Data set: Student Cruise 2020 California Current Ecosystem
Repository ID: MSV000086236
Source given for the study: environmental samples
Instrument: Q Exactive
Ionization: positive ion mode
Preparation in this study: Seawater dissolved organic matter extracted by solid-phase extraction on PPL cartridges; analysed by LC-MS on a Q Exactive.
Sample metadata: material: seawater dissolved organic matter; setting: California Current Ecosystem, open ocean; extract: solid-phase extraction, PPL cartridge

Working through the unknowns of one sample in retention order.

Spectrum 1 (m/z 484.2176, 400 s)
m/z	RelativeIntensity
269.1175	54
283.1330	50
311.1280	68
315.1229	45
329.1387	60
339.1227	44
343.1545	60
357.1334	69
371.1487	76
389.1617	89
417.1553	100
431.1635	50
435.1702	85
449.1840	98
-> Likely formula C23H30O10 ([M+NH4]+, ion C23H34NO10+).

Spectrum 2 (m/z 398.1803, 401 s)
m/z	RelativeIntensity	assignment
243.1020	49
257.1176	48	C16H17O3+
271.0970	41	C16H15O4+
275.1281	49	C16H19O4+
285.1127	44	C17H17O4+
289.1076	46	C16H17O5+
303.1232	85	C17H19O5+ loss of C2H9NO3
321.1337	52	C17H21O6+ loss of C2H7NO2
331.1178	67	C18H19O6+ loss of CH9NO2
335.1491	50	C18H23O6+ loss of CH5NO2
349.1285	86	C18H21O7+ loss of CH7NO
363.1436	100
363.1817	50
381.1543	71
-> Composition C19H28NO8+; not identified further. (p = 1.00)

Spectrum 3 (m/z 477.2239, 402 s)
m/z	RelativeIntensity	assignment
75.0448	25	C3H7O2+
81.0705	39	C6H9+
86.0971	17	C5H12N+
93.0552	46	C3H9O3+
99.0810	27	C6H11O+
117.0913	33	C6H13O2+
132.0446	100	C8H6NO+
135.1017	45	C6H15O3+
150.0551	35	C8H8NO2+
225.1053	10
269.0923	24	C15H13N2O3+
343.1279	10
445.1496	10
459.2106	16
-> Tentative composition C24H33N2O8+. Likely class: Benzene and substituted derivatives. This scan alone may not settle the call. (p = 0.72)
